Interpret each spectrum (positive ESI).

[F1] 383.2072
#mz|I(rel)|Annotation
204.964|5|
209.115|14|
235.095|36|C11H16NaO4+
239.085|6|
253.105|15|C11H18NaO5+
299.119|15|
305.085|5|
337.197|51|C17H30NaO5+ loss of CH2O2
338.204|6|
383.207|100|C18H32NaO7+ (precursor)
ID: [M+Na]+ of C18H32O7, probably Tributyl citrate, CCCCOC(=O)CC(O)(CC(=O)OCCCC)C(=O)OCCCC. Another ion of the same compound would help confirm this. RT = 392 s

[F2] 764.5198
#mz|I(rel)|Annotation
101.069|32|
184.033|4|
184.071|100|C5H15NO4P+
185.072|16|
761.560|4|
ID: Tentative composition C43H75NO8P+. RT = 642 s

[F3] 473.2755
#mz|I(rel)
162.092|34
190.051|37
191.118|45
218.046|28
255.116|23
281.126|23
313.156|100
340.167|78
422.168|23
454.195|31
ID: No formula scored well. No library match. RT = 311 s

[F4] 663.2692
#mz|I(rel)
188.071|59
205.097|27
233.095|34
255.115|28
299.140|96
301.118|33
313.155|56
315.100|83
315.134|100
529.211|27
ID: No formula scored well. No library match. RT = 311 s

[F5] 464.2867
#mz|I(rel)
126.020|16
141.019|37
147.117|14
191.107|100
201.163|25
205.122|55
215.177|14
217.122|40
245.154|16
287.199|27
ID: Candidate ion formulas, none certain: C26H42NO4S+ (score 0.23, explains 96%). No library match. RT = 326 s

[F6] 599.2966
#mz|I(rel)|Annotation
98.987|4|
155.012|8|
184.076|4|C12H10NO+
261.044|5|
285.155|4|C12H21N4O4+
299.141|5|
313.157|100|
314.161|16|
341.308|40|
342.317|8|
ID: [M+H]+ of C34H38N4O6; a weak lead is C=CC1=C(C)C(=Cc2[nH]c(Cc3[nH]c(C=C4NC(=O)C(C)=C4C=C)c(C)c3CCC(=O)O)c(CCC(=O)OC)c2C)NC1=O or something close to it. Likely class: Tetrapyrroles and derivatives. RT = 412 s.
Ranked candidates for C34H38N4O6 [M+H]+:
- 0.17 C=CC1=C(C)C(=Cc2[nH]c(Cc3[nH]c(C=C4NC(=O)C(C)=C4C=C)c(C)c3CCC(=O)O)c(CCC(=O)OC)c2C)NC1=O
- 0.10 C=CC1=C(C)C(=O)NC1=Cc1[nH]c(C(C)c2[nH]c(C=C3NC(=O)C(C)=C3C=C)c(C)c2CCC(=O)O)c(CCC(=O)O)c1C
- 0.08 C=CC1=C(C)C(=Cc2[nH]c(Cc3[nH]c(C=C4NC(=O)C(C)=C4C=C)c(C)c3CCC(=O)OC)c(CCC(=O)O)c2C)NC1=O
- 0.05 C=CC1=C(C)C(=O)NC1=Cc1[nH]c(Cc2[nH]c(C=C3NC(=O)C(C)=C3C=C)c(C)c2CCC(=O)OC)c(CCC(=O)O)c1C
- 0.60 none of these

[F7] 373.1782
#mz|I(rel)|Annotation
213.103|18|C13H13N2O+
225.103|45|C14H13N2O+
226.111|20|
239.118|25|C15H15N2O+
241.132|17|C15H17N2O+
271.143|22|C16H19N2O2+
282.114|28|C17H16NO3+ loss of C3H9NO2
299.140|100|C17H19N2O3+ loss of C3H6O2
300.145|25|
313.156|30|C18H21N2O3+ loss of C2H4O2
ID: Likely formula C20H24N2O5 ([M+H]+, ion C20H25N2O5+). RT = 322 s

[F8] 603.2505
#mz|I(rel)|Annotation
162.054|56|C9H8NO2+
229.095|46|C13H13N2O2+
243.111|36|
255.111|100|
256.114|39|
287.101|73|C15H15N2O4+
288.110|58|
315.131|81|
316.137|39|
585.237|42|C32H33N4O7+ loss of H2O
ID: [M+H]+ of C32H34N4O8; a weak lead is COc1cc(-c2ccc(N(C)CCN(C)c3ccc(-c4cc(OC)c(C(=O)O)c(OC)c4)nc3)cn2)cc(OC)c1C(=O)O or something close to it. RT = 332 s.
Ranked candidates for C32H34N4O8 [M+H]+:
- 0.40 COc1cc(-c2ccc(N(C)CCN(C)c3ccc(-c4cc(OC)c(C(=O)O)c(OC)c4)nc3)cn2)cc(OC)c1C(=O)O
- 0.60 none of these

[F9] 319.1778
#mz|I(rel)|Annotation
95.049|27|C6H7O+
101.023|15|C4H5O3+
111.007|9|C5H3O3+
113.059|27|C6H9O2+
129.015|49|
138.997|8|
141.054|62|C7H9O3+
143.030|19|
169.050|100|C8H9O4+
170.053|16|
ID: Likely formula C15H26O7 ([M+H]+, ion C15H27O7+). This scan alone may not settle the call. RT = 346 s.
Ranked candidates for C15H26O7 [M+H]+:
- 0.08 CCCCOC(=O)CC(O)(CC(=O)OCCCC)C(=O)OC (in silico)
- 0.04 CCCCOC(=O)CC(O)(CC(=O)OC)C(=O)OCCCC (in silico)
- 0.88 none of these

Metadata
Sample origin: Homo sapiens
MS platform: maXis
Material: plasma
Data set: S aureus infection biomarkers
Keywords: GNPS, Metabolomics, plasma, human
MassIVE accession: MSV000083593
